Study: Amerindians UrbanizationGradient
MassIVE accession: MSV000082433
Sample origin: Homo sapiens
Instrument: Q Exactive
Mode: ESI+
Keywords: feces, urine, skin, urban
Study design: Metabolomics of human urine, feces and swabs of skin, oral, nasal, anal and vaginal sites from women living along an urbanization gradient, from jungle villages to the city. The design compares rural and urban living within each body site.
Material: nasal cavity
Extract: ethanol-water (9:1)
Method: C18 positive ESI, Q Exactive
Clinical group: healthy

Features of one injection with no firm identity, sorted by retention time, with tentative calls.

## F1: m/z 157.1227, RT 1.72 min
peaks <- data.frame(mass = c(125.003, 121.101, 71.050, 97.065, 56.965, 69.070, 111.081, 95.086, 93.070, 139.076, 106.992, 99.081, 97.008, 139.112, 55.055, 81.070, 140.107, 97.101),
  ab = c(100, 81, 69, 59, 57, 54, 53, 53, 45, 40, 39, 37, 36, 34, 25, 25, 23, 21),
  label = c(NA, NA, "C4H7O+ (C5H10O lost)", "C6H9O+ (C3H8O lost)", NA, "C5H9+ (C4H8O2 lost)", "C7H11O+ (C2H6O lost)", "C7H11+ (C2H6O2 lost)", "C7H9+ (C2H8O2 lost)", NA, NA, "C6H11O+ (C3H6O lost)", NA, "C9H15O+ (H2O lost)", "C4H7+", "C6H9+ (C3H8O2 lost)", NA, "C7H13+ (C2H4O2 lost)"))
Call: Likely formula C9H16O2 ([M+H]+, ion C9H17O2+).

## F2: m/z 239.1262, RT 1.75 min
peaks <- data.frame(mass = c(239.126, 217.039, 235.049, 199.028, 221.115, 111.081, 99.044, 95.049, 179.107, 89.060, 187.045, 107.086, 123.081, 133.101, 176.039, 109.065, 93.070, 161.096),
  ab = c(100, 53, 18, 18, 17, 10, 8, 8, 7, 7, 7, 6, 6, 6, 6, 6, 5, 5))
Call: Precursor loses H2O to 221.115. Fragments with one fitting formula: 107.086 C8H11+, 93.070 C7H9+, 89.060 C4H9O2+.

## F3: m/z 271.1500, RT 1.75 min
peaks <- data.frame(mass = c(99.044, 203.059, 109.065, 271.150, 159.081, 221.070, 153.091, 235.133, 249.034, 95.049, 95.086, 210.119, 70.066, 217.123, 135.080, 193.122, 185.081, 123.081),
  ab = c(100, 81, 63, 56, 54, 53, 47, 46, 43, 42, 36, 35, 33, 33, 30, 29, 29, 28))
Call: Fragments with one fitting formula: 95.086 C7H11+, 70.066 C4H8N+.

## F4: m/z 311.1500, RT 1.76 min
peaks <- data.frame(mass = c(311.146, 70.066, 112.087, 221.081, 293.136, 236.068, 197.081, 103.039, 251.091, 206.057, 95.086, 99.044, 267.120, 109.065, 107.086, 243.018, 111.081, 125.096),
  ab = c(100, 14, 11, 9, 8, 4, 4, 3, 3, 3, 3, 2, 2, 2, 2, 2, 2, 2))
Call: Ranked ion formulas (unconfirmed): C17H19N4O2+ (score 0.54, explains 72%). The first would be C17H18N4O2 as [M+H]+. If C17H19N4O2+: main product ions: 221.081 C13H9N4+, 197.081 C11H9N4+, 112.087 C5H10N3+, 111.081 C7H11O+, 109.065 C7H9O+, 107.086 C8H11+, 99.044 C5H7O2+, 95.086 C7H11+, 70.066 C4H8N+.

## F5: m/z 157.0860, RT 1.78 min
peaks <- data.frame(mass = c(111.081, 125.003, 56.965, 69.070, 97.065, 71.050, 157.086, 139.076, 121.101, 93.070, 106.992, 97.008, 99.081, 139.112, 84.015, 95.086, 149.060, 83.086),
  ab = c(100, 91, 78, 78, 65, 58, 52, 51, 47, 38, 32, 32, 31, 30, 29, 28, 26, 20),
  label = c("C7H11O+ (CH2O2 lost)", NA, NA, "C5H9+ (C3H4O3 lost)", "C6H9O+ (C2H4O2 lost)", "C4H7O+ (C4H6O2 lost)", "precursor", "C8H11O2+ (H2O lost)", NA, "C7H9+ (CH2O2 + H2O lost)", NA, NA, "C6H11O+ (C2H2O2 lost)", NA, NA, "C7H11+ (CH2O3 lost)", NA, "C6H11+ (C2H2O3 lost)"))
Call: Likely formula C8H12O3 ([M+H]+, ion C8H13O3+).

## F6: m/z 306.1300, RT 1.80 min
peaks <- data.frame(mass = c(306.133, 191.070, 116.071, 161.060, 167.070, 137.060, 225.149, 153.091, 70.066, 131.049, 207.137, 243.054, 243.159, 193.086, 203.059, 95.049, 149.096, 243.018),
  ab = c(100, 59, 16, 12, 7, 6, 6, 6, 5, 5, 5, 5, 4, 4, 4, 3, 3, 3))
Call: Fragments with one fitting formula: 116.071 C5H10NO2+, 70.066 C4H8N+.

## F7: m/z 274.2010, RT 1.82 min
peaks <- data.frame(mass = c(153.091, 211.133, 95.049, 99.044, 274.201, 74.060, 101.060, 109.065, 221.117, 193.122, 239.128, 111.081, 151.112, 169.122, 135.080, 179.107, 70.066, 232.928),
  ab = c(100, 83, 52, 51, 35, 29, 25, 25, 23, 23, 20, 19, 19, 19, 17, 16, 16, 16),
  label = c(NA, "C12H19O3+ (C2H9NO lost)", "C6H7O+", "C5H7O2+", "precursor", NA, "C5H9O2+", "C7H9O+", NA, "C12H17O2+ (C2H11NO2 lost)", NA, "C7H11O+", NA, "C10H17O2+", "C9H11O+", "C11H15O2+ (C3H13NO2 lost)", NA, NA))
Call: Ion formula C14H28NO4+; adduct and structure open. This scan alone may not settle the call.

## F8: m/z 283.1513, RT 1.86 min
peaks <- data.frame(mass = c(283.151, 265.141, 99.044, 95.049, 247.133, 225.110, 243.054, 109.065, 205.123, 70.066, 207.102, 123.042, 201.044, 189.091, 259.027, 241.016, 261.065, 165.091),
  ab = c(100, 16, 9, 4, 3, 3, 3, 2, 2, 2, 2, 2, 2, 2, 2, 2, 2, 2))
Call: Precursor loses H2O to 265.141. Fragments with one fitting formula: 70.066 C4H8N+.

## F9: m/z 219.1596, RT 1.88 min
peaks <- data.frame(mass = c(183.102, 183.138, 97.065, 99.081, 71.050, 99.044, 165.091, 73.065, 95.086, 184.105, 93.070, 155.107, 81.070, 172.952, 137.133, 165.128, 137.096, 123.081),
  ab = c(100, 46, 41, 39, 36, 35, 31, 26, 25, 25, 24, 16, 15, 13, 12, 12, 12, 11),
  label = c(NA, "C11H19O2+ (2 H2O lost)", "C6H9O+", "C6H11O+", "C4H7O+", "C5H7O2+", NA, "C4H9O+", "C7H11+", NA, "C7H9+", "C9H15O2+ (C2H8O2 lost)", "C6H9+", NA, "C10H17+ (CH6O4 lost)", "C11H17O+ (3 H2O lost)", "C9H13O+ (C2H10O3 lost)", NA))
Call: Likely formula C11H22O4 ([M+H]+, ion C11H23O4+).

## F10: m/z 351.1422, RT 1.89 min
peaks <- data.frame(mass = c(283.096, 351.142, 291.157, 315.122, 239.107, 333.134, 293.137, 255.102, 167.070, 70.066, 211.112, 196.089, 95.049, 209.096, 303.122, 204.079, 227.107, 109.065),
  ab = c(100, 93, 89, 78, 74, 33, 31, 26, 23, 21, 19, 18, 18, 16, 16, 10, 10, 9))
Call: Ranked ion formulas (unconfirmed): C17H20N4NaO3+ (score 0.10, explains 97%). Precursor loses 2 H2O to 315.122. Fragments with one fitting formula: 70.066 C4H8N+.

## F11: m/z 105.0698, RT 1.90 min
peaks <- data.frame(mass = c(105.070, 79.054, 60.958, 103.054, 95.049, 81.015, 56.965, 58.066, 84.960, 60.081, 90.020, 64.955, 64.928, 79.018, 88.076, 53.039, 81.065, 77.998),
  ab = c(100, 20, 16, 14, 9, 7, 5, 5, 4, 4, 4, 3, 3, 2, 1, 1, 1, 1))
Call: Ion formula C8H9+; adduct and structure open.

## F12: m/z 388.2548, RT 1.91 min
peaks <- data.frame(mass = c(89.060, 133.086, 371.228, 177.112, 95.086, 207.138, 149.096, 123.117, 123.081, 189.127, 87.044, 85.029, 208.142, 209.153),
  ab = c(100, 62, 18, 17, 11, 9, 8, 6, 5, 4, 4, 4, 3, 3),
  label = c("C4H9O2+ (piece *CCOCCO)", NA, "C16H35O9+ (NH3 lost)", "C8H17O4+ (piece *CCOCCOCCOCCO)", "C7H11+", "C13H19O2+", "C10H13O+", "C9H15+", NA, "C13H17O+", NA, NA, NA, NA))
Call: [M+NH4]+ of C16H34O9, probably Octaethylene glycol, OCCOCCOCCOCCOCCOCCOCCOCCO. Class: Organooxygen compounds.
Candidates for C16H34O9 [M+NH4]+, with the chance of each: Octaethylene glycol, OCCOCCOCCOCCOCCOCCOCCOCCO (0.73); not listed (0.27)

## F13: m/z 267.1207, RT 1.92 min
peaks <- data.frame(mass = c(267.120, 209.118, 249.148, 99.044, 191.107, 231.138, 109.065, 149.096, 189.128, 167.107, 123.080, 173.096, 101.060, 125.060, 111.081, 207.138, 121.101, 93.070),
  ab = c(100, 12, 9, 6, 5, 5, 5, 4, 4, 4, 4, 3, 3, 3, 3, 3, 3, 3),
  label = c("precursor", "C12H17O3+ (H3NaO2 lost)", NA, "C5H7O2+", "C12H15O2+ (H5NaO3 lost)", NA, "C7H9O+", "C10H13O+", NA, "C10H15O2+", NA, "C12H13O+ (H7NaO4 lost)", "C5H9O2+", "C7H9O2+", "C7H11O+", NA, NA, "C7H9+"))
Call: Likely formula C12H20O5 ([M+Na]+, ion C12H20NaO5+).

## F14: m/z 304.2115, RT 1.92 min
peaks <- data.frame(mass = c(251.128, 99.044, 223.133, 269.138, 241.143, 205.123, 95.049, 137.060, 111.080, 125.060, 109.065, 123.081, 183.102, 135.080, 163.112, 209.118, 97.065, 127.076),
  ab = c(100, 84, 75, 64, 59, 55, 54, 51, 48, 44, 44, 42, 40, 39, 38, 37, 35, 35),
  label = c(NA, "C5H7O2+", "C13H19O3+ (C2H11NO2 lost)", NA, "C13H21O4+ (C2H9NO lost)", "C13H17O2+ (C2H13NO3 lost)", "C6H7O+", "C8H9O2+", "C7H11O+", "C7H9O2+", "C7H9O+", NA, NA, "C9H11O+", "C11H15O+", "C12H17O3+ (C3H13NO2 lost)", "C6H9O+", "C7H11O2+"))
Call: Tentative composition C15H30NO5+. This scan alone may not settle the call.

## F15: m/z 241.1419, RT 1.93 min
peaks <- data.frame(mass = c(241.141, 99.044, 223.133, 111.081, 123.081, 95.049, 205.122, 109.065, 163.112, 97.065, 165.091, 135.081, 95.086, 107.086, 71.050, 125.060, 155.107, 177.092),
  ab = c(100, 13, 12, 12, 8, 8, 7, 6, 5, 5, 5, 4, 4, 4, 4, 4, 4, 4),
  label = c("precursor", "C5H7O2+", NA, "C7H11O+", NA, "C6H7O+", NA, "C7H9O+", "C11H15O+ (H7NaO3 lost)", "C6H9O+", NA, "C9H11O+", "C7H11+", "C8H11+", "C4H7O+", "C7H9O2+", "C9H15O2+ (C2H7NaO2 lost)", NA))
Call: Likely formula C11H22O4 ([M+Na]+, ion C11H22NaO4+). This ion alone may not settle the call.

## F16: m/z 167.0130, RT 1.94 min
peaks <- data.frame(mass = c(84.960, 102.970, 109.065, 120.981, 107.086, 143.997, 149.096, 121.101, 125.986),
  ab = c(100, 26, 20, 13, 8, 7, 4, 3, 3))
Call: Likely inorganic or metal-containing ion.

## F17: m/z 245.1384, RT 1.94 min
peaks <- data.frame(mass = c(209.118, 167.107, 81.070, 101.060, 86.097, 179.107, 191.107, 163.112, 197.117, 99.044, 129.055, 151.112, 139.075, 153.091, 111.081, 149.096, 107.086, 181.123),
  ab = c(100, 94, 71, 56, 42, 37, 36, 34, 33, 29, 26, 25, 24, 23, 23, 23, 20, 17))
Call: Precursor loses 2 H2O to 209.118, 3 H2O to 191.107, CH2O2 + H2O to 181.123. Fragments with one fitting formula: 107.086 C8H11+, 86.097 C5H12N+, 81.070 C6H9+.

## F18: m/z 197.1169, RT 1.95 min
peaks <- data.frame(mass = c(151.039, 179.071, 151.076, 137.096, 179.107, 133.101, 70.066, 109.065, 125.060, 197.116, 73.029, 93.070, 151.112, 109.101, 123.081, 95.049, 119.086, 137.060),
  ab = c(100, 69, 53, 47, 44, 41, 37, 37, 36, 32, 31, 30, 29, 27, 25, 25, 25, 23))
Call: Precursor loses H2O to 179.107, CH2O2 to 151.112, C2H6O to 151.076, C2H4O2 to 137.096. Fragments with one fitting formula: 119.086 C9H11+, 109.101 C8H13+, 93.070 C7H9+, 73.029 C3H5O2+.

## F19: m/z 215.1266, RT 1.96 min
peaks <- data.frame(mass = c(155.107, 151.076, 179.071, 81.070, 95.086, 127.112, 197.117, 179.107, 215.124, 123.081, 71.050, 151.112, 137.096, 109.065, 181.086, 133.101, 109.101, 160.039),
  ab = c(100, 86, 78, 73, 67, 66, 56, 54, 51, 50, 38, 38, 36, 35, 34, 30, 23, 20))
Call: Precursor loses 2 H2O to 179.107. Fragments with one fitting formula: 109.101 C8H13+, 95.086 C7H11+, 81.070 C6H9+.

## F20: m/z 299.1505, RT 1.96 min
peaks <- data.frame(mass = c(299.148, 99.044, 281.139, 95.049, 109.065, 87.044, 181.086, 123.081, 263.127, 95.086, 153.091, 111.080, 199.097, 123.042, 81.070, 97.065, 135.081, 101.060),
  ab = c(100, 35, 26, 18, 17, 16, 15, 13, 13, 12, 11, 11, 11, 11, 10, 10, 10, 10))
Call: Ranked ion formulas (unconfirmed): C16H19N4O2+ (score 0.43, explains 90%). Precursor loses H2O to 281.139. Fragments with one fitting formula: 95.086 C7H11+, 87.044 C4H7O2+, 81.070 C6H9+.

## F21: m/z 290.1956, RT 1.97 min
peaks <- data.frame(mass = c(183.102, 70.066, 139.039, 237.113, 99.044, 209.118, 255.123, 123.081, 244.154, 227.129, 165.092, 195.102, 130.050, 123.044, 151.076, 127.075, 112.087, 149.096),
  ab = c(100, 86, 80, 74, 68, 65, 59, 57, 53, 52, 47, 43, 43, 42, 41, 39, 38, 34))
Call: Precursor loses C2H6O to 244.154. Fragments with one fitting formula: 130.050 C5H8NO3+, 70.066 C4H8N+.

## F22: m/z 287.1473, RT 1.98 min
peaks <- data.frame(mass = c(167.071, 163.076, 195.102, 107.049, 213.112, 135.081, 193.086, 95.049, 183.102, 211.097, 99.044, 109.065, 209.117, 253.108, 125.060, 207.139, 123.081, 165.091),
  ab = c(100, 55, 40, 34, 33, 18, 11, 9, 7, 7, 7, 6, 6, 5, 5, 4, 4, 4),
  label = c("C9H11O3+", NA, "C11H15O3+ (C3H8O3 lost)", "C7H7O+", "C11H17O4+ (C3H6O2 lost)", "C9H11O+", "C11H13O3+ (C3H10O3 lost)", "C6H7O+", "C10H15O3+", "C11H15O4+ (C3H8O2 lost)", "C5H7O2+", "C7H9O+", "C12H17O3+ (C2H6O3 lost)", "C13H17O5+ (CH6O lost)", "C7H9O2+", "C13H19O2+ (CH4O4 lost)", NA, NA))
Call: Likely formula C14H22O6 ([M+H]+, ion C14H23O6+).
Candidates for C14H22O6 [M+H]+, with the chance of each: COc1cc(CCCO)cc(OC)c1OC(CO)CO (0.13); not listed (0.87)

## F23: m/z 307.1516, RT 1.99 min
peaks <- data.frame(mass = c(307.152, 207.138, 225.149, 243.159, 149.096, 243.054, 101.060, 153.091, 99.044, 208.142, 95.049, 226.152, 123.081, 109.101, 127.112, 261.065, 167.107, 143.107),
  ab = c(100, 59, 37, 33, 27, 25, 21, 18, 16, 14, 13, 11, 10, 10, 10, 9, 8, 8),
  label = c("precursor", "C13H19O2+", "C13H21O3+ (C2H3NaO2 lost)", "C13H23O4+ (C2HNaO lost)", "C10H13O+", NA, "C5H9O2+", "C9H13O2+", "C5H7O2+", NA, "C6H7O+", NA, NA, "C8H13+", "C8H15O+", NA, "C10H15O2+", "C8H15O2+"))
Call: Likely formula C15H24O5 ([M+Na]+, ion C15H24NaO5+).

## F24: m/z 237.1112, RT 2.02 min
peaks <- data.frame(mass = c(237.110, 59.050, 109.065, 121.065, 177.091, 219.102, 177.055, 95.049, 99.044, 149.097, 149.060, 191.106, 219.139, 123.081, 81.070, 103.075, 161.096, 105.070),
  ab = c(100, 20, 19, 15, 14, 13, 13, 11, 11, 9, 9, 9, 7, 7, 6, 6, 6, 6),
  label = c("precursor", "C3H7O+", "C7H9O+", "C8H9O+", "C11H13O2+ (C2H4O2 lost)", "C13H15O3+ (H2O lost)", "C10H9O3+ (C3H8O lost)", "C6H7O+", "C5H7O2+", "C10H13O+ (C3H4O3 lost)", "C9H9O2+ (C4H8O2 lost)", "C12H15O2+ (CH2O2 lost)", NA, NA, "C6H9+", "C5H11O2+", "C11H13O+ (C2H4O3 lost)", "C8H9+"))
Call: Ion formula C13H17O4+; adduct and structure open. This scan alone may not settle the call.

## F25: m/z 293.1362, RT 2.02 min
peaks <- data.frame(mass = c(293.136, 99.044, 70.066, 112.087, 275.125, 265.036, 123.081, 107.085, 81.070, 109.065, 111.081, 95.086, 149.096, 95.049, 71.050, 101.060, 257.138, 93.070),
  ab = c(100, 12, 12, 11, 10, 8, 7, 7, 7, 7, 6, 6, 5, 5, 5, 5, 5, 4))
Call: Precursor loses H2O to 275.125. Fragments with one fitting formula: 107.085 C8H11+, 95.086 C7H11+, 93.070 C7H9+, 81.070 C6H9+, 70.066 C4H8N+.
